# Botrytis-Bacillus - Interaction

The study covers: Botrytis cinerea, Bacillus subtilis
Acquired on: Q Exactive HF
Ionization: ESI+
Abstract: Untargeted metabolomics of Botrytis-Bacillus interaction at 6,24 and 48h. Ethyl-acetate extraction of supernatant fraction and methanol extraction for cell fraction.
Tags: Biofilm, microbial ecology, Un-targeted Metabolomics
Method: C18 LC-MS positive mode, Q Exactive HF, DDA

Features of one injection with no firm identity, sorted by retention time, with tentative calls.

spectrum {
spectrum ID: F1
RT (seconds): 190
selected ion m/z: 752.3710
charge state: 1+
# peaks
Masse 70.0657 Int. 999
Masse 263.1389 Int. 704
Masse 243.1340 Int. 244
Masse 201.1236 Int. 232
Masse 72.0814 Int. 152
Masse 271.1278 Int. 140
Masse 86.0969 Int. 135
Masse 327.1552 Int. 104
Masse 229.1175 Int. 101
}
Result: By mass alone: 86.0969 C5H12N+, 72.0814 C4H10N+, 70.0657 C4H8N+.

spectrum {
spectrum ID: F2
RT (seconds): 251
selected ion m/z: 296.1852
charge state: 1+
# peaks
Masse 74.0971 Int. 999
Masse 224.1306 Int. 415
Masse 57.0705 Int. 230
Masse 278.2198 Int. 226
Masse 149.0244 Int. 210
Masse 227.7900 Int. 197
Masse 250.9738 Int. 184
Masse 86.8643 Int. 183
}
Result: Composition C16H26NO4+; not identified further.
Fragment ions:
m/z 57.0705 C4H9+
m/z 74.0971 C4H12N+
m/z 149.0244 C8H5O3+
Structure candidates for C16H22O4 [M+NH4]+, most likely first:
Diisobutyl phthalate, CC(C)COC(=O)c1ccccc1C(=O)OCC(C)C: 30%
Dibutyl phthalate, CCCCOC(=O)c1ccccc1C(=O)OCCCC: 3%
something else: 67%

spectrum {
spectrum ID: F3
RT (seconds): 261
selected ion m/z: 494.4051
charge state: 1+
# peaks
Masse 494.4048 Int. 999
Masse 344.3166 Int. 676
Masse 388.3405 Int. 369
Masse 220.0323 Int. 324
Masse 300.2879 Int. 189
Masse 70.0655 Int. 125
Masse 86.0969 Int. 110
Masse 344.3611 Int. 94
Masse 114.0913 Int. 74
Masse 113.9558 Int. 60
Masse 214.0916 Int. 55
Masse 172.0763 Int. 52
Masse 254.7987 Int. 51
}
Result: Likely formula C26H55NO7 ([M+H]+, ion C26H56NO7+). A better scan would help confirm this.
Fragment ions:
m/z 70.0655 C4H8N+
m/z 86.0969 C5H12N+
m/z 114.0913 C6H12NO+
m/z 344.3166 C20H42NO3+
m/z 494.4048 C26H56NO7+ precursor
Structure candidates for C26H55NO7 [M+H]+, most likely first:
CCCCCCCCCCCCN(CCOCCOCCO)CCOCCOCCOCCO (in silico): 18%
something else: 82%

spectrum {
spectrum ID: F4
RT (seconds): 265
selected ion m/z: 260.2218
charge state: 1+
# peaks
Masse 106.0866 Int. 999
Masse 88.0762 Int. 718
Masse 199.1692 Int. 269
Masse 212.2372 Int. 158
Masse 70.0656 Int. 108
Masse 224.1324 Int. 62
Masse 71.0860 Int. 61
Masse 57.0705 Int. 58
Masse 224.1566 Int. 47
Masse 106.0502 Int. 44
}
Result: [M+H]+ of C14H29NO3, probably N,N-bis(2-hydroxyethyl)decanamide, CCCCCCCCCC(=O)N(CCO)CCO.
Fragment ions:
m/z 57.0705 C4H9+ (piece *CCCC)
m/z 70.0656 C4H8N+
m/z 71.0860 C5H11+ (piece *CCCCC)
m/z 88.0762 C4H10NO+
m/z 106.0502 C3H8NO3+
m/z 106.0866 C4H12NO2+ (piece *N(CCO)CCO)
m/z 199.1692 C12H23O2+ loss of C2H7NO
Structure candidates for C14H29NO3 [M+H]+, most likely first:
N,N-bis(2-hydroxyethyl)decanamide, CCCCCCCCCC(=O)N(CCO)CCO: 75%
something else: 25%

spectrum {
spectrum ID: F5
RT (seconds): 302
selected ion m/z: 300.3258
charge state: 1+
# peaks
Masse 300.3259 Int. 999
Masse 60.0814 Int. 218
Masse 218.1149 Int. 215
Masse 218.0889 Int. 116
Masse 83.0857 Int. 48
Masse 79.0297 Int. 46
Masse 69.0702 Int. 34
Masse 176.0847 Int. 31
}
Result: By mass alone: 83.0857 C6H11+, 79.0297 C4H3N2+, 69.0702 C5H9+, 60.0814 C3H10N+.

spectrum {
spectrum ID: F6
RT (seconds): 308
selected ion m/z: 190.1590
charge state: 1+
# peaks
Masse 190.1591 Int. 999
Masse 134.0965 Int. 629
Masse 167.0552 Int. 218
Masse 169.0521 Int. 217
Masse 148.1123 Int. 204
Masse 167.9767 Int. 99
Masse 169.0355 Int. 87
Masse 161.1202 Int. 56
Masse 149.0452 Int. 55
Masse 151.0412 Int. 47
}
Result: Best ion formula, uncertain: C13H20N+. May be an in-source fragment.
Fragment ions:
m/z 134.0965 C9H12N+ loss of C4H8
m/z 148.1123 C10H14N+ loss of C3H6
m/z 190.1591 C13H20N+ precursor

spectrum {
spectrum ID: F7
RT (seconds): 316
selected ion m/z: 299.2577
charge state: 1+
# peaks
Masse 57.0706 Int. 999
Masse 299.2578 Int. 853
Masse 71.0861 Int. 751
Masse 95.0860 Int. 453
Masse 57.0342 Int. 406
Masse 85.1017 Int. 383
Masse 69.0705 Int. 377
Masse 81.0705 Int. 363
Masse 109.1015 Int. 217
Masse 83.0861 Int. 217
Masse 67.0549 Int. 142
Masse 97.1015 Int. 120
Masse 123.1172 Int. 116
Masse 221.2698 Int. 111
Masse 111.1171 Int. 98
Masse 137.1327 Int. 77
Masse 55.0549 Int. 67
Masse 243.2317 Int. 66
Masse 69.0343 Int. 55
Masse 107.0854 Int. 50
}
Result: Likely the lipid MG 15:0 (C18H36O4, [M+H-H2O]+).
Fragment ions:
m/z 55.0549 C4H7+
m/z 57.0342 C3H5O+
m/z 57.0706 C4H9+
m/z 67.0549 C5H7+
m/z 69.0343 C4H5O+
m/z 69.0705 C5H9+
m/z 71.0861 C5H11+
m/z 81.0705 C6H9+
m/z 83.0861 C6H11+
m/z 85.1017 C6H13+
m/z 95.0860 C7H11+
m/z 97.1015 C7H13+
m/z 107.0854 C8H11+
m/z 109.1015 C8H13+
m/z 111.1171 C8H15+
m/z 123.1172 C9H15+
m/z 137.1327 C10H17+
m/z 243.2317 C15H31O2+ loss of C3H4O
m/z 299.2578 C18H35O3+ precursor

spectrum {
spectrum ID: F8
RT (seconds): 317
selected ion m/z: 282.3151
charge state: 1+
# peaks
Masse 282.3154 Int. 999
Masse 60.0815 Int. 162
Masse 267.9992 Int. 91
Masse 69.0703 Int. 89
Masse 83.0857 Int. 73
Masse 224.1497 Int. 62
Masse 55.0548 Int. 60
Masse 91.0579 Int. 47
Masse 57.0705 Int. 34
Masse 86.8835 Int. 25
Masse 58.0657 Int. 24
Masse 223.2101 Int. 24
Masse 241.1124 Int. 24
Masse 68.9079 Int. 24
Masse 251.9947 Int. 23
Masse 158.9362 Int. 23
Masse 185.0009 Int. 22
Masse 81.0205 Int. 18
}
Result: Composition C19H40N+; not identified further.
Fragment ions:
m/z 55.0548 C4H7+
m/z 57.0705 C4H9+
m/z 58.0657 C3H8N+
m/z 60.0815 C3H10N+
m/z 69.0703 C5H9+
m/z 83.0857 C6H11+
m/z 282.3154 C19H40N+ precursor
Structure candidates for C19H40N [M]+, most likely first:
[(Z)-hexadec-9-enyl]-trimethylazanium, CCCCCCC=CCCCCCCCC[N+](C)(C)C: 30%
something else: 70%

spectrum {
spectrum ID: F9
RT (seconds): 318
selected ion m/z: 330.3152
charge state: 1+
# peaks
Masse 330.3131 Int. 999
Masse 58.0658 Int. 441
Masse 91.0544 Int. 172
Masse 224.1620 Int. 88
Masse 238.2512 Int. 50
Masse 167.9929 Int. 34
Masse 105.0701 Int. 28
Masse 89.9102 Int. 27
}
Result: By mass alone: 105.0701 C8H9+, 91.0544 C7H7+.

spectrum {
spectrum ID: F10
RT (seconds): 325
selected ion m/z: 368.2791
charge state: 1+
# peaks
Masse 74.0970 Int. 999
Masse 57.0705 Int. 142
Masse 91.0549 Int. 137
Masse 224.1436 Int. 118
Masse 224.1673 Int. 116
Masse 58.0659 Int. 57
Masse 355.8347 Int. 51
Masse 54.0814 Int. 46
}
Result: Best ion formula, uncertain: C21H38NO4+.
Fragment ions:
m/z 57.0705 C4H9+
m/z 58.0659 C3H8N+
m/z 74.0970 C4H12N+
m/z 91.0549 C7H7+

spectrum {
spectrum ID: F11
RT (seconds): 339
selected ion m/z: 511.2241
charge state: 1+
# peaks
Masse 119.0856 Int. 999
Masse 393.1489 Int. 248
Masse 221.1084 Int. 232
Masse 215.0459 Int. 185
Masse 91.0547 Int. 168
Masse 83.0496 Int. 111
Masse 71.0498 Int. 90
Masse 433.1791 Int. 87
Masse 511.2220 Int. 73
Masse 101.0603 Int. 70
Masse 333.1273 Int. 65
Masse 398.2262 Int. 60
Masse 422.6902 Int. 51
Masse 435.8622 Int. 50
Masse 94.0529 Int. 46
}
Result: Best ion formula, uncertain: C29H36O6P+.
Fragment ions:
m/z 71.0498 C4H7O+
m/z 83.0496 C5H7O+
m/z 91.0547 C7H7+
m/z 101.0603 C5H9O2+
m/z 119.0856 C9H11+
m/z 393.1489 C27H21O3+
m/z 433.1791 C23H30O6P+ loss of C6H6
m/z 511.2220 C29H36O6P+ precursor
Structure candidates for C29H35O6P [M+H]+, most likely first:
CC(C)(c1ccccc1)c1ccc(OP2(=O)OCC(CO)(CO)CO2)c(C(C)(C)c2ccccc2)c1 (in silico): 10%
something else: 90%

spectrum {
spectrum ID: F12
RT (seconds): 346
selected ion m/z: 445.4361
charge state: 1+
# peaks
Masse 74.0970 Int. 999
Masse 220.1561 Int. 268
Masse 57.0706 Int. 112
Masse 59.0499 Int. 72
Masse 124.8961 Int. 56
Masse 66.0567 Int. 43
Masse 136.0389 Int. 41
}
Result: Candidate ion formulas, none certain: C26H57N2O3+ (36% of fragment height). By mass alone: 74.0970 C4H12N+.

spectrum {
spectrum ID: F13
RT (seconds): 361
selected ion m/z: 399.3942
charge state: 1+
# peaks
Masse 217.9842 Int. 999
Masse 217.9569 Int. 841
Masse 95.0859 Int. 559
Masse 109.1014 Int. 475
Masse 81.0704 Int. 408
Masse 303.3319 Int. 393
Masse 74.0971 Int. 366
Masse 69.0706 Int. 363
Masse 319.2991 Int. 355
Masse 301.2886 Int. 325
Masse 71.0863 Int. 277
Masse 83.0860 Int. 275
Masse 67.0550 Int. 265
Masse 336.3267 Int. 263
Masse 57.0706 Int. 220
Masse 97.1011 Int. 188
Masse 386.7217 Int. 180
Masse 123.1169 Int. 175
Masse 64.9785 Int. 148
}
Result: By mass alone: 123.1169 C9H15+, 109.1014 C8H13+, 97.1011 C7H13+, 95.0859 C7H11+, 83.0860 C6H11+, 81.0704 C6H9+, 74.0971 C4H12N+.

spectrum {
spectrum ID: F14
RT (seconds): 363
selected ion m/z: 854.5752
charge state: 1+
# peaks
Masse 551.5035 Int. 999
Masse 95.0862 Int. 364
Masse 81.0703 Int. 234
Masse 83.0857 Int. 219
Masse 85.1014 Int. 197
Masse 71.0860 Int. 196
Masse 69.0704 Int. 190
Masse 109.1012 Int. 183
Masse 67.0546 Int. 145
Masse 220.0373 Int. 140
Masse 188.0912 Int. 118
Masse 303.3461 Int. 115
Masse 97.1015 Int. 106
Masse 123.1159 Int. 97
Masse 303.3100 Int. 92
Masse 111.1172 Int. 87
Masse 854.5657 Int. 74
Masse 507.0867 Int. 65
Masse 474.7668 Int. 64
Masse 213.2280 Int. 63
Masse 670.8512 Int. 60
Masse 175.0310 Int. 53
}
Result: [M+H]+ of C43H84NO13P; a weak lead is CCCCCCCCCCCCCCCC(=O)OCC(COP(=O)(O)OCCNCC1(O)OCC(O)C(O)C1O)OC(=O)CCCCCCCCCCCCCCC or something close to it. Likely class: Glycerophospholipids.
Fragment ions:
m/z 67.0546 C5H7+
m/z 69.0704 C5H9+
m/z 71.0860 C5H11+
m/z 81.0703 C6H9+
m/z 83.0857 C6H11+
m/z 85.1014 C6H13+
m/z 95.0862 C7H11+
m/z 97.1015 C7H13+
m/z 109.1012 C8H13+
m/z 111.1172 C8H15+
m/z 188.0912 C8H14NO4+
m/z 220.0373 C7H11NO5P+
m/z 551.5035 C35H67O4+
Structure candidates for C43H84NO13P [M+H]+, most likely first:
CCCCCCCCCCCCCCCC(=O)OCC(COP(=O)(O)OCCNCC1(O)OCC(O)C(O)C1O)OC(=O)CCCCCCCCCCCCCCC: 36%
something else: 64%

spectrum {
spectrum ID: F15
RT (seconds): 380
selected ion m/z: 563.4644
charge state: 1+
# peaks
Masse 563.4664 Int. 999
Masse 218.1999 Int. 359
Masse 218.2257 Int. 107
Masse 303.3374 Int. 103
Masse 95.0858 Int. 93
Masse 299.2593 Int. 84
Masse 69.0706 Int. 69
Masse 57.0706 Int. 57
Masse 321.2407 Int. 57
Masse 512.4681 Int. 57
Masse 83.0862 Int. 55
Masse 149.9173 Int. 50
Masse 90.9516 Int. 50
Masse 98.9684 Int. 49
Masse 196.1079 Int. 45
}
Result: By mass alone: 95.0858 C7H11+, 83.0862 C6H11+, 69.0706 C5H9+.

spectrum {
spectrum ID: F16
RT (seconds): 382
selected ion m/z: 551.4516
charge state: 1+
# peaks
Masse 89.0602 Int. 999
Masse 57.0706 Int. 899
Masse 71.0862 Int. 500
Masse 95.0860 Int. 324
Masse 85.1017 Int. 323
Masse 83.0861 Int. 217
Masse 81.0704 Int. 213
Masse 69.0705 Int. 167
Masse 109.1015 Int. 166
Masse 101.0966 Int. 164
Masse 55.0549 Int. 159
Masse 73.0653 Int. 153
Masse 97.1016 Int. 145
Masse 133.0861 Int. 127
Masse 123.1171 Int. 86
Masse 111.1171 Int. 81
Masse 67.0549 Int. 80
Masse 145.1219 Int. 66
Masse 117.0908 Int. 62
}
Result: Best ion formula, uncertain: C30H63O8+.
Fragment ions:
m/z 55.0549 C4H7+
m/z 57.0706 C4H9+
m/z 67.0549 C5H7+
m/z 69.0705 C5H9+
m/z 71.0862 C5H11+
m/z 73.0653 C4H9O+
m/z 81.0704 C6H9+
m/z 83.0861 C6H11+
m/z 85.1017 C6H13+
m/z 95.0860 C7H11+
m/z 97.1016 C7H13+
m/z 101.0966 C6H13O+
m/z 109.1015 C8H13+
m/z 111.1171 C8H15+
m/z 117.0908 C6H13O2+
m/z 123.1171 C9H15+
m/z 145.1219 C8H17O2+

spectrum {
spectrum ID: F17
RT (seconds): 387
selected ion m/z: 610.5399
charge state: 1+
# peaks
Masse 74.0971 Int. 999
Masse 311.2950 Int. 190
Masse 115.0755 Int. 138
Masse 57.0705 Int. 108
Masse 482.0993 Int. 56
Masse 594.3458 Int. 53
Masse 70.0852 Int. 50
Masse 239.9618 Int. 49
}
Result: Candidate ion formulas, none certain: C37H72NO5+ (70% of fragment height). If C37H72NO5+: fragment formulas: 311.2950 C20H39O2+, 115.0755 C6H11O2+, 57.0705 C4H9+.

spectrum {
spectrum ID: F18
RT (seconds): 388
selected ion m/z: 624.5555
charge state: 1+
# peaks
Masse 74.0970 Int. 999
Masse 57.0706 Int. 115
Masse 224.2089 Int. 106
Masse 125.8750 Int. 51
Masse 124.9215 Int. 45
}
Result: Best ion formula, uncertain: C38H74NO5+.
Fragment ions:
m/z 57.0706 C4H9+
m/z 74.0970 C4H12N+

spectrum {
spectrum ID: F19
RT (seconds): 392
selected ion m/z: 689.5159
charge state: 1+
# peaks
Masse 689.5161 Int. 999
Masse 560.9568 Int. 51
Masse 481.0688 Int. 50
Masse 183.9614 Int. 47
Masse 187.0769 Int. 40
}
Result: Best ion formula, uncertain: C36H74NaO10+. This ion alone may not settle the call.

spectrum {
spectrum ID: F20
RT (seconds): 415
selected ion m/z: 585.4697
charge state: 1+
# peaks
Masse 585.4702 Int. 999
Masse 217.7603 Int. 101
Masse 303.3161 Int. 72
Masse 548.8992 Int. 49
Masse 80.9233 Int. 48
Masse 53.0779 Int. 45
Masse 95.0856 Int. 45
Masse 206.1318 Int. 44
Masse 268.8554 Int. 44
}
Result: Best ion formula, uncertain: C32H66NaO7+. This ion alone may not settle the call.
